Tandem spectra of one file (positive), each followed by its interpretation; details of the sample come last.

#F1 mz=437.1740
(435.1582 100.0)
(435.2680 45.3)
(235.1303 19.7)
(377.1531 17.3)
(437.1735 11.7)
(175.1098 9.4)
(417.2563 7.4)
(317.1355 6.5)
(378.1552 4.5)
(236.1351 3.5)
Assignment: Ion C20H30NaO9+, likely [M+Na]+ of C20H30O9; structure open. RT 286 s.

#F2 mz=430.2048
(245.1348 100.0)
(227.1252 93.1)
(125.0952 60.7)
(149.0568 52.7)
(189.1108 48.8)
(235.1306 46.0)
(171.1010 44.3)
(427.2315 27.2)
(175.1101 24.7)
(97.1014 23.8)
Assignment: The ion is C20H32NO9+. A better scan would help confirm this. Some main peaks are unassigned, so the spectrum may be mixed. RT 287 s.

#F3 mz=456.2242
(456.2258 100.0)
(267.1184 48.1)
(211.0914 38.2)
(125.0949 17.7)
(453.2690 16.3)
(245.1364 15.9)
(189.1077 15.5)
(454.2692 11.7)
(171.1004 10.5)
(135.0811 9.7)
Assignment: Tentative composition C21H36NaO9+. The selected precursor is its M+1 isotope peak. Confidence 0.60. RT 290 s.

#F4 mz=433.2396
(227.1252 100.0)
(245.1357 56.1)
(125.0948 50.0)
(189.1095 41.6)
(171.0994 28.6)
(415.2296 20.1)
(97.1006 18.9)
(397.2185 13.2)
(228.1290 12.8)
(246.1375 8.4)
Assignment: Tentative composition C21H37O9+. A better scan would help confirm this. Some main peaks are unassigned, so the spectrum may be mixed. RT 293 s.

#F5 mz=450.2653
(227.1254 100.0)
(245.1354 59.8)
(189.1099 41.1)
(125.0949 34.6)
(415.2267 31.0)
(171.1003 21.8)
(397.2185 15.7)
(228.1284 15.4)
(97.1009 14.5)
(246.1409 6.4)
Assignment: The ion is C21H40NO9+. A better scan would help confirm this. RT 293 s.

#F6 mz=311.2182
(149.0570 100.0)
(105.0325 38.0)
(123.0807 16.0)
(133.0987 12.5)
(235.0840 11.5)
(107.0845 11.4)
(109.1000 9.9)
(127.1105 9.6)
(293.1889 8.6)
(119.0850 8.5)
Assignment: The ion is C18H31O4+. A better scan would help confirm this. Some main peaks are unassigned, so the spectrum may be mixed. RT 296 s.

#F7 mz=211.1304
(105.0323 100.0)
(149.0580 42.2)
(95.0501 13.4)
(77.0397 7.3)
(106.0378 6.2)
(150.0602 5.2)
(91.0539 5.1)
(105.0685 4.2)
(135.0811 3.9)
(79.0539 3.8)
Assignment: Tentative composition C12H19O3+. A better scan would help confirm this. Confidence 0.78. RT 299 s.
Annotated peaks: 105.0685: C8H9+ | 105.0323: C7H5O+ | 95.0501: C6H7O+ | 91.0539: C7H7+ | 77.0397: C6H5+

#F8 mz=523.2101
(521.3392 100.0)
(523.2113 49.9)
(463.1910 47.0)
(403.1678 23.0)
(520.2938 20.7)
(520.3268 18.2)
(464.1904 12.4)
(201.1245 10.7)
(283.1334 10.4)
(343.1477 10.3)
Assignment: Tentative composition C24H36NaO11+. A better scan would help confirm this. Some main peaks are unassigned, so the spectrum may be mixed. RT 301 s.

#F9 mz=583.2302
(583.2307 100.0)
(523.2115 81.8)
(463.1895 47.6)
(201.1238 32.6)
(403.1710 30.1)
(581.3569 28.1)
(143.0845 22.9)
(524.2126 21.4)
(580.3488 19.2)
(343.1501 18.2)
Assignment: Ion C26H40NaO13+, likely [M+Na]+ of C26H40O13; structure open. Confidence 0.70. RT 302 s.
Annotated peaks: 583.2307: C26H40NaO13+ (precursor) | 523.2115: C24H36NaO11+ loss of C2H4O2 | 463.1895: C22H32NaO9+ | 403.1710: C20H28NaO7+ | 343.1501: C18H24NaO5+ | 201.1238: C12H18NaO+

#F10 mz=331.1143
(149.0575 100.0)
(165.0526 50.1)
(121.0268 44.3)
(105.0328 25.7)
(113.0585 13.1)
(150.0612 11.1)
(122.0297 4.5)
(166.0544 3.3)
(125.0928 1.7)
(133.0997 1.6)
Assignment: Ion C18H19O6+, likely [M+H]+ of C18H18O6; structure open. Some main peaks are unassigned, so the spectrum may be mixed. RT 308 s.

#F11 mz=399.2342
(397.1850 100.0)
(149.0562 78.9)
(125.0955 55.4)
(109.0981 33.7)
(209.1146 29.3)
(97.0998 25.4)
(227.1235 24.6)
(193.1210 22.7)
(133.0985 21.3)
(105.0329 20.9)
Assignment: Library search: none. No formula scored well. Fragments with one fitting formula: 97.0998 C7H13+. RT 310 s.

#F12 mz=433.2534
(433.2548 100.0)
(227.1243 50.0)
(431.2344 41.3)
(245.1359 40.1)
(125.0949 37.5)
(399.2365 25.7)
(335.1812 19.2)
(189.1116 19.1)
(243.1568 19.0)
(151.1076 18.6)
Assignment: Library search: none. No formula scored well. RT 313 s.

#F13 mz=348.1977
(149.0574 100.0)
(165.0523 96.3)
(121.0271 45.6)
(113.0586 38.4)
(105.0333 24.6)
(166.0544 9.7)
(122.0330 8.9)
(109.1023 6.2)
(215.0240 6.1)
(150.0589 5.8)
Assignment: Tentative composition C16H30NO7+. A better scan would help confirm this. Some main peaks are unassigned, so the spectrum may be mixed. RT 313 s.

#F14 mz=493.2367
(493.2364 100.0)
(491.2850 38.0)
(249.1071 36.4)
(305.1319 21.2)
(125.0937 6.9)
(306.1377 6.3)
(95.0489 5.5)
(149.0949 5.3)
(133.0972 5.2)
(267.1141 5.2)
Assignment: Tentative composition C24H38NaO9+. A better scan would help confirm this. RT 314 s.

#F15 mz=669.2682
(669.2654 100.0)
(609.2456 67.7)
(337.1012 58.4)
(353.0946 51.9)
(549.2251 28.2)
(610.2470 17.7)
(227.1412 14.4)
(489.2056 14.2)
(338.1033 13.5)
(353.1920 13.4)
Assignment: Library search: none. No formula scored well. Precursor loses C2H4O2 to 609.2456, C6H12O6 to 489.2056. RT 316 s.

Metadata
Organism or sample type: Homo sapiens
Mass spectrometer: maXis
Preparation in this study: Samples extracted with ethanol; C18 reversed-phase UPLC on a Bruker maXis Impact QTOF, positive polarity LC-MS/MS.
Method: C18 RP-UPLC maXis Impact positive mode
Clinical group: healthy late preterm infant
Material: skin swab
Accession: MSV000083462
